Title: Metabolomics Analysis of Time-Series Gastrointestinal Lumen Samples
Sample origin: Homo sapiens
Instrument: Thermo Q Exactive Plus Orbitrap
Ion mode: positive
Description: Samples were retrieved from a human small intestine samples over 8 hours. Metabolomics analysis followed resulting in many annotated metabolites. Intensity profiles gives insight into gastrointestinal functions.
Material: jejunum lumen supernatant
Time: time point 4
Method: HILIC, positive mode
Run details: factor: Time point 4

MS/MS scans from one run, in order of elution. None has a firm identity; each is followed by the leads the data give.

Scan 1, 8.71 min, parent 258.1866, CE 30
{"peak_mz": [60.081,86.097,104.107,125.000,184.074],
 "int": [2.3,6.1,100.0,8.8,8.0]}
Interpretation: Small ions: 86.097 C5H12N+. Ranked ion formulas (unconfirmed): C17H24NO+ 0.31. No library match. The spectrum may be mixed.

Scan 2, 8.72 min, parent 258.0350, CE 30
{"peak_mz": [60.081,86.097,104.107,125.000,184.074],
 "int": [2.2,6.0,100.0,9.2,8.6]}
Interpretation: No formula scored well. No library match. The spectrum may be mixed.

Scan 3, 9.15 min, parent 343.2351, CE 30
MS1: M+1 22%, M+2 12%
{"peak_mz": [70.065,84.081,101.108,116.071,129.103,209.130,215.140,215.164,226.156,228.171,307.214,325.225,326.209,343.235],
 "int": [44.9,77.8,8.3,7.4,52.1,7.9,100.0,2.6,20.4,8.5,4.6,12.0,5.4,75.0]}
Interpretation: [M+H]+ of C16H30N4O4; a weak lead is Lys-Val-Pro, CC(C)C(NC(=O)C(N)CCCCN)C(=O)N1CCCC1C(=O)O or something close to it. Class: Carboxylic acids and derivatives. Confidence 0.61.
Assigned peaks: 70.065 = C4H8N+; 84.081 = C5H10N+; 101.108 = C5H13N2+; 116.071 = C5H10NO2+; 129.103 = C6H13N2O+; 209.130 = C11H17N2O2+; 215.140 = C10H19N2O3+; 226.156 = C11H20N3O2+; 228.171 = C11H22N3O2+; 307.214 = C16H27N4O2+ (2 H2O lost); 325.225 = C16H29N4O3+ (H2O lost); 326.209 = C16H28N3O4+ (NH3 lost); 343.235 = precursor
Candidates for C16H30N4O4 [M+H]+, with the chance of each: Lys-Val-Pro, CC(C)C(NC(=O)C(N)CCCCN)C(=O)N1CCCC1C(=O)O: 0.61; none of these: 0.39

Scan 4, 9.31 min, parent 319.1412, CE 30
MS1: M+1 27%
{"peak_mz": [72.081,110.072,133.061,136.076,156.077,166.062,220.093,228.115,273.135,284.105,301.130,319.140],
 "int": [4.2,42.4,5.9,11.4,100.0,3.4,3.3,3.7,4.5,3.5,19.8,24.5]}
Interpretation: Likely YH dipeptide, NC(Cc1ccc(O)cc1)C(=O)NC(Cc1cnc[nH]1)C(=O)O or a close isomer (C15H18N4O4, [M+H]+). Class: Carboxylic acids and derivatives. Confidence 0.74.
Assigned peaks: 72.081 = C4H10N+; 110.072 = C5H8N3+; 133.061 = C4H9N2O3+; 136.076 = C8H10NO+; 156.077 = C6H10N3O2+; 273.135 = C14H17N4O2+ (CH2O2 lost); 301.130 = C15H17N4O3+ (H2O lost); 319.140 = precursor
Candidates for C15H18N4O4 [M+H]+, with the chance of each: YH dipeptide, NC(Cc1ccc(O)cc1)C(=O)NC(Cc1cnc[nH]1)C(=O)O: 0.74; none of these: 0.26

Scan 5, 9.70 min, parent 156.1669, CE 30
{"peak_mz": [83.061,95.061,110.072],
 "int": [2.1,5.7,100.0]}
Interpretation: No formula scored well. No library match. The spectrum may be mixed.

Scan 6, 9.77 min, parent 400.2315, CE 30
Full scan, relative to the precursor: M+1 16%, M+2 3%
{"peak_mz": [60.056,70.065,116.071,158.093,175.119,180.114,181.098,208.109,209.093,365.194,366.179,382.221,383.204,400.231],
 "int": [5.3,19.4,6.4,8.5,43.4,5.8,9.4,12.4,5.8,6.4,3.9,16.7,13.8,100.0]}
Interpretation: [M+H]+ of C16H29N7O5; a weak lead is glutaminylprolylarginine, NC(=O)CCC(N)C(=O)N1CCCC1C(=O)NC(CCCN=C(N)N)C(=O)O or something close to it. Class: Polypeptides. Confidence 0.65.
Assigned peaks: 70.065 = C4H8N+; 116.071 = C5H10NO2+; 158.093 = C6H12N3O2+; 175.119 = C6H15N4O2+; 180.114 = C9H14N3O+; 181.098 = C9H13N2O2+; 208.109 = C10H14N3O2+; 209.093 = C10H13N2O3+; 365.194 = C16H25N6O4+ (H2O + NH3 lost); 382.221 = C16H28N7O4+ (H2O lost); 383.204 = C16H27N6O5+ (NH3 lost); 400.231 = precursor
Candidates for C16H29N7O5 [M+H]+, with the chance of each: glutaminylprolylarginine, NC(=O)CCC(N)C(=O)N1CCCC1C(=O)NC(CCCN=C(N)N)C(=O)O: 0.65; none of these: 0.35

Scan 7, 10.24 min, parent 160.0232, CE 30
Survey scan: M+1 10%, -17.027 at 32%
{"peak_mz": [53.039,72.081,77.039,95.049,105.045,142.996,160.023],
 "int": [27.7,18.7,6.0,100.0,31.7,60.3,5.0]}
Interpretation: Neutral losses: NH3 to 142.996. Small ions: 105.045 C6H5N2+. No formula scored well. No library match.

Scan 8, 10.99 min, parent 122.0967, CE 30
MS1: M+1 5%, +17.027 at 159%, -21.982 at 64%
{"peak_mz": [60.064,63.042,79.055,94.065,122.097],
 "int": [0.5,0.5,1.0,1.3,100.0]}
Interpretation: C8H12N+; most likely C8H11N as [M+H]+. No structure assigned. Confidence 0.80.
Assigned peaks: 79.055 = C6H7+ (C2H5N lost); 94.065 = C6H8N+ (C2H4 lost); 122.097 = precursor
Candidates for C8H11N [M+H]+, with the chance of each: 2-Ethylaniline, CCc1ccccc1N: 0.48; N-ethylaniline, CCNc1ccccc1: 0.05; none of these: 0.47

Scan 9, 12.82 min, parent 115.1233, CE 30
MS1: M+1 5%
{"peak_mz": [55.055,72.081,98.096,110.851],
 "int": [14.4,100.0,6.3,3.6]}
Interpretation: C6H15N2+; most likely C6H14N2 as [M+H]+. No structure assigned. Confidence 0.74.
Assigned peaks: 55.055 = C4H7+ (C2H8N2 lost); 72.081 = C4H10N+ (C2H5N lost); 98.096 = C6H12N+ (NH3 lost)

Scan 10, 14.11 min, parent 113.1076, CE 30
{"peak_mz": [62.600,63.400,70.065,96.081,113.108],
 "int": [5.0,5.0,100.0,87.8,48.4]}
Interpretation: Ion formula C6H13N2+; adduct and structure open. Confidence 1.00.
Assigned peaks: 70.065 = C4H8N+ (C2H5N lost); 96.081 = C6H10N+ (NH3 lost); 113.108 = precursor
Candidates for C6H12N2 [M+H]+, with the chance of each: 2,4,5-trimethyl-2,3-dihydro-1H-imidazole, CC1=C(C)NC(C)N1: 0.09; 5,6-dimethyl-1,2,3,6-tetrahydropyrazine, CC1=NCCNC1C: 0.09; 1,2,3,6,7,8-hexahydro-1,4-diazocine, C1=NCCNCCC1: 0.07; 1-[(2R)-pyrrolidin-2-yl]ethanimine, CC(=N)C1CCCN1: 0.03; none of these: 0.72
